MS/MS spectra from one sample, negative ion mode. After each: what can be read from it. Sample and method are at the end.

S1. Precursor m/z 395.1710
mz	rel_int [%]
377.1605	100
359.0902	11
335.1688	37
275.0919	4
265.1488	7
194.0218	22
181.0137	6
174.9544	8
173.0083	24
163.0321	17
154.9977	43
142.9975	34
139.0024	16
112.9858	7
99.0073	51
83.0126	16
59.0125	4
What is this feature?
Ion formula probably C20H27O8-. It comes off at 1.2 min. CE 21.5.
Annotated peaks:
  377.1605 = C20H25O7- (loss of H2O)
  275.0919 = C15H15O5- (loss of C5H12O3)
  194.0218 = C9H6O5-•
  181.0137 = C8H5O5-
  173.0083 = C6H5O6-

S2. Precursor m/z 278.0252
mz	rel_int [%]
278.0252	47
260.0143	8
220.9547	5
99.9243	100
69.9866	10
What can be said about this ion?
Likely inorganic or metal-containing ion. It comes off at 1.3 min. CE 21.5.

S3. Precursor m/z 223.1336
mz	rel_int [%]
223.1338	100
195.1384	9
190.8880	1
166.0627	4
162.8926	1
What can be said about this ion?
Likely formula C13H20O3 ([M-H]-, ion C13H19O3-). A better scan would help confirm this. It comes off at 1.3 min. CE 21.5.
Annotated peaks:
  223.1338 = precursor
  195.1384 = C12H19O2- (loss of CO)
  166.0627 = C9H10O3-•

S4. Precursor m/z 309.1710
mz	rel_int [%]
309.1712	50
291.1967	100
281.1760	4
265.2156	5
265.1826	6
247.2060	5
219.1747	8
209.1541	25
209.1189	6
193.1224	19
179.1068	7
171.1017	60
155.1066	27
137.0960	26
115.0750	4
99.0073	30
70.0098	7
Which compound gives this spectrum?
The ion is C17H25O5-. A better scan would help confirm this. The spectrum may be mixed. It comes off at 1.3 min. CE 21.5.

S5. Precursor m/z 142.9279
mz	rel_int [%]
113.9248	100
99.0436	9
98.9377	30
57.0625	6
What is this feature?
Likely inorganic or metal-containing ion. It comes off at 1.3 min. CE 21.5.

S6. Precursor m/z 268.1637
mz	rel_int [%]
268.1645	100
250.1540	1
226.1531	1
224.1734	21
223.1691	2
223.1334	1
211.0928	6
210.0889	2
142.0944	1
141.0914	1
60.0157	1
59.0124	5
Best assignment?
The ion is C15H23O4-. What was isolated is the M+1 isotope of that ion. It comes off at 1.3 min. CE 21.5.

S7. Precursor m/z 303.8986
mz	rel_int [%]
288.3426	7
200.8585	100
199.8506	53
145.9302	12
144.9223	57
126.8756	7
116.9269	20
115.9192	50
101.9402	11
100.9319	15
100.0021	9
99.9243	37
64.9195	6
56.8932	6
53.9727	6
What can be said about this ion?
Likely inorganic or metal-containing ion. It comes off at 1.3 min. CE 21.5.

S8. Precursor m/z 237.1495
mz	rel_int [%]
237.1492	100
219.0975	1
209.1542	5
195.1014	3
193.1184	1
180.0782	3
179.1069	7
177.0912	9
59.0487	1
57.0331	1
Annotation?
The ion is C14H21O3-. A better scan would help confirm this. It comes off at 1.3 min. CE 21.5.
Annotated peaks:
  237.1492 = precursor
  209.1542 = C13H21O2- (loss of CO)
  180.0782 = C10H12O3-•
  179.1069 = C11H15O2- (loss of C3H6O)
  177.0912 = C11H13O2- (loss of C3H8O)

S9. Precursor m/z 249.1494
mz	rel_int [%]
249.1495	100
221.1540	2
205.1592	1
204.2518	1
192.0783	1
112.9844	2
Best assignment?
Ion formula probably C15H21O3-. A better scan would help confirm this. It comes off at 1.3 min. CE 21.5.
Chance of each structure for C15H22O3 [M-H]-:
  Anguillosporal, CCCCC(C)c1cc(O)c(CC)c(O)c1C=O: 0.13
  none of these: 0.87
Annotated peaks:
  249.1495 = precursor
  221.1540 = C14H21O2- (loss of CO)
  205.1592 = C14H21O- (loss of CO2)
  192.0783 = C11H12O3-•

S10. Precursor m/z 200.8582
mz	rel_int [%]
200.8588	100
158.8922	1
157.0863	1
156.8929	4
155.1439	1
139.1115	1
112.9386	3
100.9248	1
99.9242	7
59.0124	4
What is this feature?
Likely inorganic or metal-containing ion. A better scan would help confirm this. The spectrum may be mixed. It comes off at 1.3 min. CE 21.5.

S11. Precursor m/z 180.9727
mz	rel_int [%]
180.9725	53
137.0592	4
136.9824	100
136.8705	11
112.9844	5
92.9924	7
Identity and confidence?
Likely inorganic or metal-containing ion. It comes off at 1.4 min. CE 21.5.

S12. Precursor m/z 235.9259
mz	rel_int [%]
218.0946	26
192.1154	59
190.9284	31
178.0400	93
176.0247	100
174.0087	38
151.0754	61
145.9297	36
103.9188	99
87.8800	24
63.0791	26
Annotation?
Likely inorganic or metal-containing ion. A better scan would help confirm this. The spectrum may be mixed. It comes off at 1.4 min. CE 21.5.

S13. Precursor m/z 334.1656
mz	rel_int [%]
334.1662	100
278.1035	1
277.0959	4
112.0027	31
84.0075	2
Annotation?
Ion formula probably C18H24NO5-. It comes off at 1.4 min. CE 21.5.

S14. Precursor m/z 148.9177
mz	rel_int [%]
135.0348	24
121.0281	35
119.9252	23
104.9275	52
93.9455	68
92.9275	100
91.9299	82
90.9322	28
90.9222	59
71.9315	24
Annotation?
Likely inorganic or metal-containing ion. It comes off at 1.4 min. CE 21.5.

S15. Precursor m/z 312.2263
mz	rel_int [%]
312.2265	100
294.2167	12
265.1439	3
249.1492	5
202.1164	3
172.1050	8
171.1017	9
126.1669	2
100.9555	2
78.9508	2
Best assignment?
The ion is C18H31O4-. What was isolated is the M+1 isotope of that ion. It comes off at 1.4 min. CE 21.5.

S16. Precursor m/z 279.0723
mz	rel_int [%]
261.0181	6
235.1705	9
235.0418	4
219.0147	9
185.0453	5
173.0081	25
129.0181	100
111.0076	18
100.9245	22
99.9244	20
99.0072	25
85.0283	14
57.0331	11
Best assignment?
The ion is C10H15O9-. It comes off at 1.4 min. CE 21.5.

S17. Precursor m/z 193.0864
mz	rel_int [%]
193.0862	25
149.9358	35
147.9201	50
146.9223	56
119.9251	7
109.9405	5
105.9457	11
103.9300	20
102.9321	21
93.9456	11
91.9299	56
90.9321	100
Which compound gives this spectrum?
Likely inorganic or metal-containing ion. The spectrum may be mixed. It comes off at 1.4 min. CE 21.5.

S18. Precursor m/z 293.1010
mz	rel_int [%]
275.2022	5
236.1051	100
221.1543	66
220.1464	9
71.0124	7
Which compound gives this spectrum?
Ion formula probably C13H18NaO6-. This ion alone may not settle the call. The spectrum may be mixed. It comes off at 1.4 min. CE 21.5.
Annotated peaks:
  236.1051 = C13H16O4-•
  71.0124 = CH4NaO2-

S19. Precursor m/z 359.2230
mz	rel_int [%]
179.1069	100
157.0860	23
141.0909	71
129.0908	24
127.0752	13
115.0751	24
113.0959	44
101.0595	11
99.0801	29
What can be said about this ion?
The ion is C22H31O4-. The spectrum may be mixed. It comes off at 1.4 min. CE 21.5.

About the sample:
Species: Solanum lycopersicum
Mass spectrometer: Thermo Q Exactive Plus Orbitrap
Preparation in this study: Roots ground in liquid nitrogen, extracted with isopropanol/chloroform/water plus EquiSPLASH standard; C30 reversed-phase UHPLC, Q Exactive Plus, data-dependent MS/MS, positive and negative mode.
This injection: treatment: hypoxia (48 h waterlogging); strain: Moneymaker; extract: isopropanol/chloroform/methanol lipid extraction; method: C30 reversed phase, negative mode; material: roots
Project: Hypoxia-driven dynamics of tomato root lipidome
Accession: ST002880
